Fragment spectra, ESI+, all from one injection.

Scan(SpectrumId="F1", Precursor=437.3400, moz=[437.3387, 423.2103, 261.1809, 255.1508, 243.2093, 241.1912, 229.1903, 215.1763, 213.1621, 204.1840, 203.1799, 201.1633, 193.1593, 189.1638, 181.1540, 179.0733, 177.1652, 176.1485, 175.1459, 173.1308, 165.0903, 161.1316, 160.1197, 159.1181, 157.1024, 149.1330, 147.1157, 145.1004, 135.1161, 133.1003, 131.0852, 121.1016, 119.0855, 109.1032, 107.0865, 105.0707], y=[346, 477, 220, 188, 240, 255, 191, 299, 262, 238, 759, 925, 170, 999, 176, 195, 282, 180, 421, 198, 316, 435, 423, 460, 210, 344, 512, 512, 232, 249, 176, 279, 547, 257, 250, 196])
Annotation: Composition C30H45O2+; not identified further. Observed at 8.9 min.

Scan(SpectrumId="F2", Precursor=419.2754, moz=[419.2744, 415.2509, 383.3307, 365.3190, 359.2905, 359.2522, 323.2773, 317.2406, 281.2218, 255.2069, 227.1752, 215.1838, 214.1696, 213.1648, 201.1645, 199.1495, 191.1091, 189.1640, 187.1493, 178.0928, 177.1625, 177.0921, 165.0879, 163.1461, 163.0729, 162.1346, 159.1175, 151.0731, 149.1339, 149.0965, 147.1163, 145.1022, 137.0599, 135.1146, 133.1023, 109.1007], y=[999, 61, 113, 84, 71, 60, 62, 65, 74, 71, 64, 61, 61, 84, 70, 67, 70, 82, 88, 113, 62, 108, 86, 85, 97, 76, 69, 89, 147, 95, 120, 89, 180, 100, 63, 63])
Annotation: Best ion formula, uncertain: C23H40NaO5+. This scan alone may not settle the call. Observed at 9.0 min.

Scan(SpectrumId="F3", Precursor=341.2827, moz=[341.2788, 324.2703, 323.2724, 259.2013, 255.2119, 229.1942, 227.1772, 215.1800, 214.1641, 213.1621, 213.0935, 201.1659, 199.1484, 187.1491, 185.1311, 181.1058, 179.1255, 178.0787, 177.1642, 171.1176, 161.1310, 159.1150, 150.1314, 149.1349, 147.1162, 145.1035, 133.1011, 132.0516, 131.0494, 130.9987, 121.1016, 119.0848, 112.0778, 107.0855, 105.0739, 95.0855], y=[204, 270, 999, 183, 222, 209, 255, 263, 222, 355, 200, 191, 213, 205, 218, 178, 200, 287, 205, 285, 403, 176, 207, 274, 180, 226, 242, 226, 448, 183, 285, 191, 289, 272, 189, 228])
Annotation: Composition C24H37O+; not identified further. Observed at 9.0 min.

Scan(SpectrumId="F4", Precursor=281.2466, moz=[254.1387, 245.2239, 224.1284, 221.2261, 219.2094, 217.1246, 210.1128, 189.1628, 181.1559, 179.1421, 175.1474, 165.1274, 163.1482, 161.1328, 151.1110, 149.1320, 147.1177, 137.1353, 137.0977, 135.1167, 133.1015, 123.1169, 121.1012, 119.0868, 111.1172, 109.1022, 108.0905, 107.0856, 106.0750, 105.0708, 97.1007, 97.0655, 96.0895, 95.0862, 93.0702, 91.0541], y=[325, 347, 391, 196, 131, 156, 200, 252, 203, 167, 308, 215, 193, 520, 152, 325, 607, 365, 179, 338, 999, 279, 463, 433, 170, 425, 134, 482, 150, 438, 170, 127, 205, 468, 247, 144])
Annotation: Composition C18H33O2+; not identified further. This scan alone may not settle the call. Observed at 9.1 min.

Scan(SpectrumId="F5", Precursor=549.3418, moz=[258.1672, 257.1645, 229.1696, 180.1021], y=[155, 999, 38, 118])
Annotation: Formula candidates: C32H45N4O4+ (score 0.08, explains 100%). Observed at 9.2 min.

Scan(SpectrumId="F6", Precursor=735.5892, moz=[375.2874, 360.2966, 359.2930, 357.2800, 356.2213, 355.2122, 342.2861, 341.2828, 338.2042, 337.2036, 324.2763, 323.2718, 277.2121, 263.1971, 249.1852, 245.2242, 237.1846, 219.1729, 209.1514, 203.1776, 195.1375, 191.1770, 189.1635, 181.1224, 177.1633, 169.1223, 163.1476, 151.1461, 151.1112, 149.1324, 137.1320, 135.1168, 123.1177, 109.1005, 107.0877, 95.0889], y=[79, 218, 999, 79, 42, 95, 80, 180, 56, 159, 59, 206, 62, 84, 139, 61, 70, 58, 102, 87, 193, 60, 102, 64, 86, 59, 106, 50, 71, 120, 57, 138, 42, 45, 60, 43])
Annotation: Tentatively CC(CCC(=O)OC1CCC2(C)C(CCC3C2CCC2(C)C(C(C)CCC(=O)O)CCC32)C1)C1CCC2C3CCC4CC(O)CCC4(C)C3CCC12C or a related isomer (C48H78O5, [M+H]+). Observed at 9.2 min.
Chance of each structure for C48H78O5 [M+H]+: CC(CCC(=O)OC1CCC2(C)C(CCC3C2CCC2(C)C(C(C)CCC(=O)O)CCC32)C1)C1CCC2C3CCC4CC(O)CCC4(C)C3CCC12C, p=0.25; CC(CCC(=O)OC(=O)CCC(C)C1CCC2C3CCC4CC(O)CCC4(C)C3CCC12C)C1CCC2C3CCC4CC(O)CCC4(C)C3CCC12C, p=0.04; other, p=0.71

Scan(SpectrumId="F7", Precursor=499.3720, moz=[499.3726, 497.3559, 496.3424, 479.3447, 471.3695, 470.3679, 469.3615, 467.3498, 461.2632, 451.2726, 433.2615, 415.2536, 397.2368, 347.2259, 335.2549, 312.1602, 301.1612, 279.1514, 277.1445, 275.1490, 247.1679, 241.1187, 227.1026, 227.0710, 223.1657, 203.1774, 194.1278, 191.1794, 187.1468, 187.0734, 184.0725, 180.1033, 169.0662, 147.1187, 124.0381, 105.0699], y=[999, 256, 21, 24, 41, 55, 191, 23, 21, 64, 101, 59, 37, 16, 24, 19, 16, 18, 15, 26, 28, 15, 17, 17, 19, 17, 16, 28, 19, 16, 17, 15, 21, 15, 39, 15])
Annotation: Neutral losses: CH2O to 469.3615. By mass alone: 105.0699 C8H9+. Observed at 9.3 min.

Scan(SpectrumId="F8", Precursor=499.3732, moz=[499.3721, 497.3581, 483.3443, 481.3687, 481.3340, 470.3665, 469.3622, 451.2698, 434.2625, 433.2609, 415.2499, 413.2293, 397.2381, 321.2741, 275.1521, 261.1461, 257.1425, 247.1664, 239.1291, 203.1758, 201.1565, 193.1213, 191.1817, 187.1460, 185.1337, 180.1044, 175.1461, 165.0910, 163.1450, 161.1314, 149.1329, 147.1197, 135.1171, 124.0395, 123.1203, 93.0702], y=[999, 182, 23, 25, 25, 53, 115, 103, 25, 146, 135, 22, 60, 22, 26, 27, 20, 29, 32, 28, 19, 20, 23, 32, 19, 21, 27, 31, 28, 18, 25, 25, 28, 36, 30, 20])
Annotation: Neutral losses: CH2O to 469.3622. By mass alone: 149.1329 C11H17+, 135.1171 C10H15+, 124.0395 C6H6NO2+, 93.0702 C7H9+. Observed at 9.3 min.

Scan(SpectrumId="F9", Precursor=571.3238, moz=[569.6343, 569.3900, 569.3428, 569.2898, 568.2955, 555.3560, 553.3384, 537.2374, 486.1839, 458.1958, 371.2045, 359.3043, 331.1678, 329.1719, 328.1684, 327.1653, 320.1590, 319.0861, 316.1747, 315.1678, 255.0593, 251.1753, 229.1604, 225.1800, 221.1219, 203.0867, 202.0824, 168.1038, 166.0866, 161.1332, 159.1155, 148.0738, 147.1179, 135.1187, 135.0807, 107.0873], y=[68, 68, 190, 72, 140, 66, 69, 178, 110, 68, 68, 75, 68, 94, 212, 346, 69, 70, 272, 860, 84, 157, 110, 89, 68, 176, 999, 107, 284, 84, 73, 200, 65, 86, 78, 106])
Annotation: By mass alone: 161.1332 C12H17+, 135.0807 C9H11O+. Observed at 9.3 min.

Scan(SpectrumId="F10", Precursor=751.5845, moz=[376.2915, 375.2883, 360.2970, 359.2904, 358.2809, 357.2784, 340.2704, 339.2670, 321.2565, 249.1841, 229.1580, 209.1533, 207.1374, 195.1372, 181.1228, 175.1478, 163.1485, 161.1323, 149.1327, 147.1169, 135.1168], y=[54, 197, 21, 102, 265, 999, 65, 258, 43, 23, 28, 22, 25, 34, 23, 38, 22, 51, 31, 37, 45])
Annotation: Tentatively CC(CCC(=O)O)C1CCC2C3CCC4CC(OC(=O)CCC(C)C5CCC6C7CCC8CC(O)CCC8(C)C7CC(O)C56C)CCC4(C)C3CCC12C or a related isomer (C48H78O6, [M+H]+). Observed at 9.4 min.
Chance of each structure for C48H78O6 [M+H]+: CC(CCC(=O)O)C1CCC2C3CCC4CC(OC(=O)CCC(C)C5CCC6C7CC(O)C8CC(O)CCC8(C)C7CCC56C)CCC4(C)C3CCC12C, p=0.12; CC(CCC(=O)OC1CCC2(C)C(CCC3C2CC(O)C2(C)C(C(C)CCC(=O)O)CCC32)C1)C1CCC2C3CCC4CC(O)CCC4(C)C3CCC12C, p=0.09; CC(CCC(=O)O)C1CCC2C3CCC4CC(OC(=O)CCC(C)C5CCC6C7CCC8CC(O)CCC8(C)C7CC(O)C56C)CCC4(C)C3CCC12C, p=0.08; CC(CCC(=O)OC1CCC2(C)C(C1)CC(O)C1C2CCC2(C)C(C(C)CCC(=O)O)CCC12)C1CCC2C3CCC4CC(O)CCC4(C)C3CCC12C (in silico), p=0.06; CC(CCC(=O)O)C1CCC2C3CCC4CC(OC(=O)CCC(C)C5CCC6C7C(O)CC8CC(O)CCC8(C)C7CCC56C)CCC4(C)C3CCC12C, p=0.05; other, p=0.60

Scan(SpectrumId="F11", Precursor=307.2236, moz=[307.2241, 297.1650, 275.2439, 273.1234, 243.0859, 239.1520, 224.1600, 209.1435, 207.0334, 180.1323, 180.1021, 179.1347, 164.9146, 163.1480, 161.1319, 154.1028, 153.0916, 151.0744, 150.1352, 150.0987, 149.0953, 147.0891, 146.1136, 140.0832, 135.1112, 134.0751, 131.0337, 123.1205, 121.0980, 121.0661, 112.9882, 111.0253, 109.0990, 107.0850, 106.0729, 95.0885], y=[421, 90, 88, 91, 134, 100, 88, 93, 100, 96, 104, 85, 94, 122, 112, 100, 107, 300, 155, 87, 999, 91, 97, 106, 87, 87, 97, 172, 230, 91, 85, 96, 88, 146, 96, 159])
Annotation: By mass alone: 107.0850 C8H11+. Observed at 9.4 min.

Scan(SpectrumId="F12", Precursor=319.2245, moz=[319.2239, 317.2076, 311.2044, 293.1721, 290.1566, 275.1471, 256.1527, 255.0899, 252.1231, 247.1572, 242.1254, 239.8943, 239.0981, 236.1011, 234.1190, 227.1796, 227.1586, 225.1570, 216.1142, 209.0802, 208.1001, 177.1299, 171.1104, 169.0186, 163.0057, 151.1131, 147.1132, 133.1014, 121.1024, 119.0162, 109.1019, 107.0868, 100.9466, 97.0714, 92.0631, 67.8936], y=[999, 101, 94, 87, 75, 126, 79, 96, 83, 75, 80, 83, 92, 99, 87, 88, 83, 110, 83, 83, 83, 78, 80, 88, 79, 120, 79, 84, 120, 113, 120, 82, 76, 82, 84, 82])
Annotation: Composition C18H32NaO3+; not identified further. Another ion of the same compound would help confirm this. Observed at 9.5 min.

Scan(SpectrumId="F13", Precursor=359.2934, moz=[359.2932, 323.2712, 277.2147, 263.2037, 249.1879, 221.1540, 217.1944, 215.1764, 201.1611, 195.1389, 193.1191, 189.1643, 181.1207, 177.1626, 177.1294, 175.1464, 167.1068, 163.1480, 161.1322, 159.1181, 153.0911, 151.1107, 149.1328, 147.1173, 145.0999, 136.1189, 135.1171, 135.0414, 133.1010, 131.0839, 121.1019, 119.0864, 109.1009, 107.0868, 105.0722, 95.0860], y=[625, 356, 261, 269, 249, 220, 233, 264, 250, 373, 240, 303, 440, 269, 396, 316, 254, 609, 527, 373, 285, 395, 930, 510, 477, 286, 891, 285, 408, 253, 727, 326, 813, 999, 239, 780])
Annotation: Composition C24H39O2+; not identified further. Observed at 9.5 min.

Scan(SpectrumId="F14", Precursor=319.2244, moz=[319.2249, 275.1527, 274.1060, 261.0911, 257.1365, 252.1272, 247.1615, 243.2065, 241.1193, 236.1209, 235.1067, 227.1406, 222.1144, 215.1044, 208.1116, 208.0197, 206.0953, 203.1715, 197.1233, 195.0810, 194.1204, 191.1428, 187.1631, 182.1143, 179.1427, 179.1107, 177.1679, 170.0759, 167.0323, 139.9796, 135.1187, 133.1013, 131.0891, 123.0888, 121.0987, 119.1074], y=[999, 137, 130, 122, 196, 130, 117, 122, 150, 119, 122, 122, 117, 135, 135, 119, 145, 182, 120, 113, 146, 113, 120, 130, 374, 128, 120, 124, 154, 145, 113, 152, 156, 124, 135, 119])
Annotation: Composition C18H32NaO3+; not identified further. Another ion of the same compound would help confirm this. Much of the strong signal is not assigned to this ion. Observed at 9.5 min.

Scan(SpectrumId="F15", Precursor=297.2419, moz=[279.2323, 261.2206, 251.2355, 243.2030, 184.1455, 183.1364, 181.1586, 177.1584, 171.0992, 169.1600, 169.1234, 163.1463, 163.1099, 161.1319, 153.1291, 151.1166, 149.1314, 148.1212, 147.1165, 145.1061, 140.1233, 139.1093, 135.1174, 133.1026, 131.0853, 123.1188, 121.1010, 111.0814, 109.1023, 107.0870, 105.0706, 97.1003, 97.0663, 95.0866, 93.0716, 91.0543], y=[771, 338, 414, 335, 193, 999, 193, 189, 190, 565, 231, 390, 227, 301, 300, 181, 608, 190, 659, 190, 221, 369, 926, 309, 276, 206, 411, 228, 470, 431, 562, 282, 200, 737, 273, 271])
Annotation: Composition C18H33O3+; not identified further. Observed at 9.5 min.

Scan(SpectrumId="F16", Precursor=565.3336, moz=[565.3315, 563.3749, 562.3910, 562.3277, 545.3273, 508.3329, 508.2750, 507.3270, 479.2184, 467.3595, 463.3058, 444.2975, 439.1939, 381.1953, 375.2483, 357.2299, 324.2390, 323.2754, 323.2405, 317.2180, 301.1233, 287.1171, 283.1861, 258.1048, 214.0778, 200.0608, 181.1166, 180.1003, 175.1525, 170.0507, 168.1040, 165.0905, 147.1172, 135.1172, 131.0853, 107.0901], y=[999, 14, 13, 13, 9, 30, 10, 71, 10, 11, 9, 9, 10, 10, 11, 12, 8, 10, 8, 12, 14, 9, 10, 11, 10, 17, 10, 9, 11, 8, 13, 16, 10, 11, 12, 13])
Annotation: Neutral losses: HF to 545.3273, H3PO4 to 467.3595. By mass alone: 147.1172 C11H15+, 135.1172 C10H15+, 131.0853 C10H11+. Observed at 9.5 min.

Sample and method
Organism: Homo sapiens
Instrument: maXis
Material: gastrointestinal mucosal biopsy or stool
Method: aqueous extract, maXis
Dataset: Human dataset
Keywords: Human, Gastrointestinal tract
